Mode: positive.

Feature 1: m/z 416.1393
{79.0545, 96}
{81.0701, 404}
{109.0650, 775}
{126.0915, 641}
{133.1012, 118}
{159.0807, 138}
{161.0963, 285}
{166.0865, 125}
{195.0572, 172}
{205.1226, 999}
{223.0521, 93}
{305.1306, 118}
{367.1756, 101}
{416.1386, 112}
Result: Best ion formula, uncertain: C20H28Cl2NO4+. Another ion of the same compound would help confirm this. (p = 0.76). Elutes at 544 s.
Peaks: 416.1386 precursor; 305.1306 C18H22ClO2+; 223.0521 C12H12ClO2+; 205.1226 C13H17O2+; 195.0572 C11H12ClO+; 166.0865 C9H12NO2+; 161.0963 C11H13O+; 159.0807 C11H11O+; 133.1012 C10H13+; 126.0915 C7H12NO+; 109.0650 C7H9O+; 81.0701 C6H9+; 79.0545 C6H7+

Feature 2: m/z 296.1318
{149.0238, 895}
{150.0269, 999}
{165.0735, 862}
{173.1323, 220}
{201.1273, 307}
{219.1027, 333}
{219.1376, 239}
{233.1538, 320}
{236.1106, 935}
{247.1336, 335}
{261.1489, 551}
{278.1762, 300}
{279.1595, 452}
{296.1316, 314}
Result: Ion C15H22NO3S+, likely [M+H]+ of C15H21NO3S; structure open. (p = 0.82). Elutes at 546 s.
Peaks: 296.1316 precursor; 247.1336 C15H19O3+ loss of H3NS; 236.1106 C13H18NOS+ loss of C2H4O2; 233.1538 C15H21O2+ loss of HNOS; 219.1376 C14H19O2+ loss of CH3NOS; 219.1027 C13H15O3+ loss of C2H7NS; 201.1273 C14H17O+ loss of CH5NO2S; 173.1323 C13H17+; 165.0735 C10H13S+; 149.0238 C8H5O3+

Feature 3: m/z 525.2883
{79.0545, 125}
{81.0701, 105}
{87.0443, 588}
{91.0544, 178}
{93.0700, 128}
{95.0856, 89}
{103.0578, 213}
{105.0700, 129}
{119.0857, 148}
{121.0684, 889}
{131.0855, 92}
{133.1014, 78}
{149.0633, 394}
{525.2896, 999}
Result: Candidate ion formulas, none certain: C28H45O7S+, score 0.85. Top candidate: [M+H]+ of C28H44O7S. Assuming C28H45O7S+: main product ions: 149.0633 C6H13O2S+, 133.1014 C10H13+, 131.0855 C10H11+, 121.0684 C5H13OS+, 119.0857 C9H11+, 105.0700 C8H9+, 103.0578 C5H11S+, 95.0856 C7H11+, 93.0700 C7H9+, 91.0544 C7H7+, 87.0443 C4H7O2+, 81.0701 C6H9+, 79.0545 C6H7+. Elutes at 546 s.

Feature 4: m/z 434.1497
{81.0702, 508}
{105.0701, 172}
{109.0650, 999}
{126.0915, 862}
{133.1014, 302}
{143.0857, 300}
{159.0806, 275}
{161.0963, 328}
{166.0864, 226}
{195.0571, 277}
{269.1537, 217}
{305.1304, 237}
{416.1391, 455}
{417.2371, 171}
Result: Ion C20H30Cl2NO5+, likely [M+H]+ of C20H29Cl2NO5; structure open. A better scan would help confirm this. (p = 0.84). Elutes at 547 s.
Peaks: 416.1391 C20H28Cl2NO4+ loss of H2O; 305.1304 C18H22ClO2+; 269.1537 C18H21O2+; 195.0571 C11H12ClO+; 166.0864 C9H12NO2+; 161.0963 C11H13O+; 159.0806 C11H11O+; 143.0857 C11H11+; 133.1014 C10H13+; 126.0915 C7H12NO+; 109.0650 C7H9O+; 105.0701 C8H9+; 81.0702 C6H9+

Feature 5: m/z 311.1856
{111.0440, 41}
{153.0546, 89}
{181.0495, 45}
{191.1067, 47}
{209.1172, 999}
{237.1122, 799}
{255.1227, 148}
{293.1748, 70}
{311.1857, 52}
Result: Ion C17H27O5+, likely [M+H]+ of C17H26O5; structure open. (p = 0.83). Elutes at 548 s.
Peaks: 311.1857 precursor; 293.1748 C17H25O4+ loss of H2O; 255.1227 C13H19O5+ loss of C4H8; 237.1122 C13H17O4+ loss of C4H10O; 209.1172 C12H17O3+; 191.1067 C12H15O2+; 181.0495 C9H9O4+; 153.0546 C8H9O3+; 111.0440 C6H7O2+

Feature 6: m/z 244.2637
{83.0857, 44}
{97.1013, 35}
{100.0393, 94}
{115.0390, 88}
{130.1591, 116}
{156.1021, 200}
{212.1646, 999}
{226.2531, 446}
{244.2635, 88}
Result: Ion formula C15H34NO+; adduct and structure open. Much of the strong signal is not assigned to this ion. Elutes at 549 s.

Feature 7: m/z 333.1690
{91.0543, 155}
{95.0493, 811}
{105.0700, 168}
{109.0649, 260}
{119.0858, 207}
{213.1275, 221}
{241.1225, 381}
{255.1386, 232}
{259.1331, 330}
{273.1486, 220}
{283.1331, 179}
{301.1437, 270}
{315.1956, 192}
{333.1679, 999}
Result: Mass differences fit CH4O to 301.1437, C2H4O2 to 273.1486. Candidate ion formulas, none certain: C19H25O5+, score 0.80. Assuming C19H25O5+: assigned ions: 301.1437 C18H21O4+, 283.1331 C18H19O3+, 273.1486 C17H21O3+, 259.1331 C16H19O3+, 255.1386 C17H19O2+, 241.1225 C16H17O2+, 213.1275 C15H17O+, 119.0858 C9H11+, 109.0649 C7H9O+, 105.0700 C8H9+, 95.0493 C6H7O+, 91.0543 C7H7+. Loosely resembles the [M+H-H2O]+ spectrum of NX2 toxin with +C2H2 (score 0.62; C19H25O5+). Elutes at 550 s.

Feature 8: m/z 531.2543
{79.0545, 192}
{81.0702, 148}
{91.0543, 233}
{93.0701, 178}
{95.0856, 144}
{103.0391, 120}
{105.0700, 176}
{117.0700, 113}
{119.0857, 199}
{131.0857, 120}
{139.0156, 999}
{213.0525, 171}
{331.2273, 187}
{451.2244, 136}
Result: Low-mass fragments fit 131.0857 C10H11+, 119.0857 C9H11+, 117.0700 C9H9+, 105.0700 C8H9+, 103.0391 C4H7O3+, 95.0856 C7H11+, 93.0701 C7H9+, 91.0543 C7H7+, 81.0702 C6H9+, 79.0545 C6H7+. Candidate ion formulas, none certain: C26H44O7PS+, score 0.10. Elutes at 551 s.

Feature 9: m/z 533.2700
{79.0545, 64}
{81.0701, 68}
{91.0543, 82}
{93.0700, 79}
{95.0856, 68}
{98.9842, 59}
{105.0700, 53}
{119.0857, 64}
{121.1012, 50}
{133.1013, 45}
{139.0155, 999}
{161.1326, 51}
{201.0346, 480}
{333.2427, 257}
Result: Low-mass fragments fit 161.1326 C12H17+, 121.1012 C9H13+, 119.0857 C9H11+, 105.0700 C8H9+, 95.0856 C7H11+, 93.0700 C7H9+, 91.0543 C7H7+, 81.0701 C6H9+, 79.0545 C6H7+. Candidate ion formulas, none certain: C26H46O7PS+, score 0.10. Elutes at 553 s.

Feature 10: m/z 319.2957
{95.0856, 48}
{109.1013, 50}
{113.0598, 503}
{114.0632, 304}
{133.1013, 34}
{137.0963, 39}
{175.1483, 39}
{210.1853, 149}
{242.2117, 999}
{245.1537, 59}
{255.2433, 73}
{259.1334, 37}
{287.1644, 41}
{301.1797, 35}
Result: Low-mass fragments fit 113.0598 C6H9O2+, 109.1013 C8H13+. Elutes at 553 s.

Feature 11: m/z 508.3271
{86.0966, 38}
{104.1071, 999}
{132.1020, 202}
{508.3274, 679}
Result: [M+H]+ of C28H45NO7; probably CCC=CCC=CCC=CCC=CCC=CCC(=O)OCC(O)COC(OCC[N+](C)(C)C)C(=O)[O-] or a near isomer. (p = 0.71). Elutes at 554 s.
Peaks: 508.3274 precursor; 132.1020 C6H14NO2+; 104.1071 C5H14NO+
Possible structures for C28H45NO7 [M+H]+ (probability): CCC=CCC=CCC=CCC=CCC=CCC(=O)OCC(O)COC(OCC[N+](C)(C)C)C(=O)[O-]: 71%; other: 29%

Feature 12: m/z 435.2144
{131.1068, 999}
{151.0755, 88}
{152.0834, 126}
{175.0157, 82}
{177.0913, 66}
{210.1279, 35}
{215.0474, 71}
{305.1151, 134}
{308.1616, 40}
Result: Best ion formula, uncertain: C22H36KO6+. Another ion of the same compound would help confirm this. (p = 0.71). Elutes at 554 s.
Peaks: 305.1151 C15H22KO4+; 215.0474 C11H12KO2+; 177.0913 C11H13O2+; 175.0157 C8H8KO2+; 152.0834 C9H12O2+•; 151.0755 C9H11O2+; 131.1068 C7H15O2+

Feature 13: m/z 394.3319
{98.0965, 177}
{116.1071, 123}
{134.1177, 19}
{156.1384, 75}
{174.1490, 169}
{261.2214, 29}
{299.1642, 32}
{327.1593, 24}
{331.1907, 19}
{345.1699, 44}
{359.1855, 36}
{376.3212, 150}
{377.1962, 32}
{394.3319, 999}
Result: Ion C24H44NO3+, likely [M+H]+ of C24H43NO3; structure open. (p = 0.86). Elutes at 557 s.
Peaks: 394.3319 precursor; 376.3212 C24H42NO2+ loss of H2O; 261.2214 C18H29O+; 174.1490 C9H20NO2+; 156.1384 C9H18NO+; 134.1177 C6H16NO2+; 116.1071 C6H14NO+; 98.0965 C6H12N+

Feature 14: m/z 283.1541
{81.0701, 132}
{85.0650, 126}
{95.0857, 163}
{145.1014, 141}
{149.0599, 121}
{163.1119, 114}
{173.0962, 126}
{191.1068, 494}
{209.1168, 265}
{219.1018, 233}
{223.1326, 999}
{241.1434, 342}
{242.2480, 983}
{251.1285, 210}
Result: Ion C15H23O5+, likely [M+H]+ of C15H22O5; structure open. (p = 0.83). Elutes at 558 s.
Peaks: 251.1285 C14H19O4+ loss of CH4O; 241.1434 C13H21O4+ loss of C2H2O; 223.1326 C13H19O3+ loss of C2H4O2; 219.1018 C13H15O3+ loss of C2H8O2; 209.1168 C12H17O3+ loss of C3H6O2; 191.1068 C12H15O2+ loss of C3H8O3; 173.0962 C12H13O+; 163.1119 C11H15O+; 149.0599 C9H9O2+; 145.1014 C11H13+; 95.0857 C7H11+; 85.0650 C5H9O+; 81.0701 C6H9+

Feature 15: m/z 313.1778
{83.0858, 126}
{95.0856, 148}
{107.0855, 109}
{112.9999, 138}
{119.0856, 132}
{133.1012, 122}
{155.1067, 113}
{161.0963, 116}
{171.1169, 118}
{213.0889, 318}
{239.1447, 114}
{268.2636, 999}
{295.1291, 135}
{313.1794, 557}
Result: Best ion formula, uncertain: C20H25O3+. Elutes at 560 s.

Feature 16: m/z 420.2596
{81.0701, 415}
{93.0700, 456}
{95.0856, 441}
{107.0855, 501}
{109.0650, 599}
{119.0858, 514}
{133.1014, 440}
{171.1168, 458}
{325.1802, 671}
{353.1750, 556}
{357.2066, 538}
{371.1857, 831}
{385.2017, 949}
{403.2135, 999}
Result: Ion C20H38NO8+, likely [M+NH4]+ of C20H34O8; structure open. A better scan would help confirm this. (p = 0.88). Elutes at 562 s.
Peaks: 171.1168 C13H15+; 133.1014 C10H13+; 119.0858 C9H11+; 109.0650 C7H9O+; 107.0855 C8H11+; 95.0856 C7H11+; 93.0700 C7H9+; 81.0701 C6H9+

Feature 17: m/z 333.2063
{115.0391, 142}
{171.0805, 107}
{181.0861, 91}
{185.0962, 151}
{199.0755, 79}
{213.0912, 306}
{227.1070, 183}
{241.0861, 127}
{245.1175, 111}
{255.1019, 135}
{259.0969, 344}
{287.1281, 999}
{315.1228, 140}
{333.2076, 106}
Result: Best ion formula, uncertain: C20H29O4+. Much of the strong signal is not assigned to this ion. Elutes at 562 s.

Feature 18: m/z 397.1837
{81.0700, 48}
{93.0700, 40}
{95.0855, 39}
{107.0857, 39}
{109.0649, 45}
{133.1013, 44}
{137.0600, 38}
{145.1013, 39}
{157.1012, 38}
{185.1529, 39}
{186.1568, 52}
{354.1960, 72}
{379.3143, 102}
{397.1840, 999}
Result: Ion C18H30NaO8+, likely [M+Na]+ of C18H30O8; structure open. Another ion of the same compound would help confirm this. (p = 0.91). Elutes at 562 s.
Peaks: 397.1840 precursor; 185.1529 C11H21O2+; 157.1012 C12H13+; 145.1013 C11H13+; 137.0600 C8H9O2+; 133.1013 C10H13+; 109.0649 C7H9O+; 107.0857 C8H11+; 95.0855 C7H11+; 93.0700 C7H9+; 81.0700 C6H9+

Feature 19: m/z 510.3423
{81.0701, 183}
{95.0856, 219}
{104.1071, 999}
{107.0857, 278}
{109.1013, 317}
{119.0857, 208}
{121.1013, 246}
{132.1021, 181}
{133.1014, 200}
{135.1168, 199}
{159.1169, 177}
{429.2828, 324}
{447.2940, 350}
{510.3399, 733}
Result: Low-mass fragments fit 159.1169 C12H15+, 135.1168 C10H15+, 133.1014 C10H13+, 132.1021 C6H14NO2+, 121.1013 C9H13+, 119.0857 C9H11+, 109.1013 C8H13+, 107.0857 C8H11+, 104.1071 C5H14NO+, 95.0856 C7H11+, 81.0701 C6H9+. Elutes at 563 s.

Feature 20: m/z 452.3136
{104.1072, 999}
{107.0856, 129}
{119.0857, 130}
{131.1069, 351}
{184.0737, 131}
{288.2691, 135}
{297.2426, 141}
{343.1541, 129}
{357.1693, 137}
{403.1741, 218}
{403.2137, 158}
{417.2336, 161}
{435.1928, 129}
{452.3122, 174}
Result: Tentatively the lipid LPC O-14:1 (C22H46NO6P, [M+H]+). (p = 0.57). Elutes at 564 s.
Peaks: 452.3122 precursor; 297.2426 C18H33O3+; 288.2691 C20H34N+; 184.0737 C5H15NO4P+; 131.1069 C7H15O2+; 119.0857 C9H11+; 107.0856 C8H11+; 104.1072 C5H14NO+

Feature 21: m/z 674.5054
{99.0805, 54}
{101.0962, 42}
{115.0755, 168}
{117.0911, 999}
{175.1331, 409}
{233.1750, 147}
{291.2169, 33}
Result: Likely PPG (11), CC(O)COC(C)COC(C)COC(C)COC(C)COC(C)COC(C)COC(C)COC(C)COC(C)COC(C)CO (C33H68O12, [M+NH4]+). Class: Organooxygen compounds. (p = 0.71). Elutes at 566 s.
Peaks: 233.1750 C12H25O4+; 175.1331 C9H19O3+; 117.0911 C6H13O2+; 115.0755 C6H11O2+; 101.0962 C6H13O+; 99.0805 C6H11O+
Possible structures for C33H68O12 [M+NH4]+ (probability): PPG (11), CC(O)COC(C)COC(C)COC(C)COC(C)COC(C)COC(C)COC(C)COC(C)COC(C)COC(C)CO: 71%; other: 29%

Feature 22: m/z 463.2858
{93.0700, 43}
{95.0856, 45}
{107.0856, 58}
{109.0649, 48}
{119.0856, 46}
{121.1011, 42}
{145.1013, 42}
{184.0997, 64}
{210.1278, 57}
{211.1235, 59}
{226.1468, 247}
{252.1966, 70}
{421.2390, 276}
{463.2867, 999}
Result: Mass differences fit C3H6 to 421.2390. Low-mass fragments fit 145.1013 C11H13+, 121.1011 C9H13+, 119.0856 C9H11+, 109.0649 C7H9O+, 107.0856 C8H11+, 95.0856 C7H11+, 93.0700 C7H9+. Elutes at 567 s.

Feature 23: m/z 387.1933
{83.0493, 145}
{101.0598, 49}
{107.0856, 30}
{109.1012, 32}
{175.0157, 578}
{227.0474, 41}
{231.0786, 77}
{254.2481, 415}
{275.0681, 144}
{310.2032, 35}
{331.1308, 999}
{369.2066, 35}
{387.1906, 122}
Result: Ion C21H27N2O5+, likely [M+H]+ of C21H26N2O5; structure open. Elutes at 567 s.

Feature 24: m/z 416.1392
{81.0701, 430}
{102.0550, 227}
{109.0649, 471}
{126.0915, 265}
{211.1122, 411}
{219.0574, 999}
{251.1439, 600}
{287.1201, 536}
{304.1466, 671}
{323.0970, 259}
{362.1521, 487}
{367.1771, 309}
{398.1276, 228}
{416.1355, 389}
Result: Ion C20H28Cl2NO4+, likely [M+H]+ of C20H27Cl2NO4; structure open. (p = 0.83). Elutes at 568 s.
Peaks: 416.1355 precursor; 362.1521 C20H25ClNO3+ loss of H3ClO; 323.0970 C18H21Cl2O+ loss of C2H7NO3; 304.1466 C18H23ClNO+; 287.1201 C18H20ClO+; 251.1439 C18H19O+; 219.0574 C13H12ClO+; 211.1122 C15H15O+; 126.0915 C7H12NO+; 109.0649 C7H9O+; 102.0550 C4H8NO2+; 81.0701 C6H9+

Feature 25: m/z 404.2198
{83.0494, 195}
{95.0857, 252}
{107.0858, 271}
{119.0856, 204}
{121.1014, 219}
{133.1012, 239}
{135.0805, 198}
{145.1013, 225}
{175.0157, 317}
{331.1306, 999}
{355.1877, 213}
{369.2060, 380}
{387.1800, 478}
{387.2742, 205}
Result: Low-mass fragments fit 145.1013 C11H13+, 135.0805 C9H11O+, 133.1012 C10H13+, 121.1014 C9H13+, 119.0856 C9H11+, 107.0858 C8H11+, 95.0857 C7H11+, 83.0494 C5H7O+. Candidate ion formulas, none certain: C19H35NO6P+, score 0.12. Elutes at 568 s.

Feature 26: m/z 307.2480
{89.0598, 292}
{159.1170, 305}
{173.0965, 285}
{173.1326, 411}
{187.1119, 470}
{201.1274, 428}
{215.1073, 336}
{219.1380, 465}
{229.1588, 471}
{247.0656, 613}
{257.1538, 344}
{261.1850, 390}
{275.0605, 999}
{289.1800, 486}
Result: Ion formula C16H35O5+; adduct and structure open. A better scan would help confirm this. Much of the strong signal is not assigned to this ion. Elutes at 569 s.

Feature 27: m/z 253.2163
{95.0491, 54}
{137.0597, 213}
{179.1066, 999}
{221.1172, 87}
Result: Best ion formula, uncertain: C16H29O2+. A better scan would help confirm this. Much of the strong signal is not assigned to this ion. Elutes at 569 s.

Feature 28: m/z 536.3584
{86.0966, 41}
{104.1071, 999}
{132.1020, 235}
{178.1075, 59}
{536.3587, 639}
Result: Ion formula C30H50NO7+; adduct and structure open. A better scan would help confirm this. (p = 0.95). Elutes at 570 s.
Peaks: 536.3587 precursor; 178.1075 C7H16NO4+; 132.1020 C6H14NO2+; 104.1071 C5H14NO+; 86.0966 C5H12N+

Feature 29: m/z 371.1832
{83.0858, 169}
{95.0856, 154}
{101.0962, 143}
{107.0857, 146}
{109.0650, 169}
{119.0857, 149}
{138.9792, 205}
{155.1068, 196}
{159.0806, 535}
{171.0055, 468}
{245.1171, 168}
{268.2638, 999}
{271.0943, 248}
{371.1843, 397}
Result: Ion formula C20H28NaO5+; adduct and structure open. Another ion of the same compound would help confirm this. (p = 0.94). Elutes at 571 s.
Peaks: 371.1843 precursor; 271.0943 C14H16NaO4+; 245.1171 C15H17O3+; 159.0806 C11H11O+; 155.1068 C9H15O2+; 119.0857 C9H11+; 109.0650 C7H9O+; 107.0857 C8H11+; 101.0962 C6H13O+; 95.0856 C7H11+; 83.0858 C6H11+

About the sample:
Source given for the study: Ocean Environmental Samples
Instrument: Q Exactive
Method: Q Exactive LC-MS
Project: 220420 PlumesBlooms EnvMetabOrbi
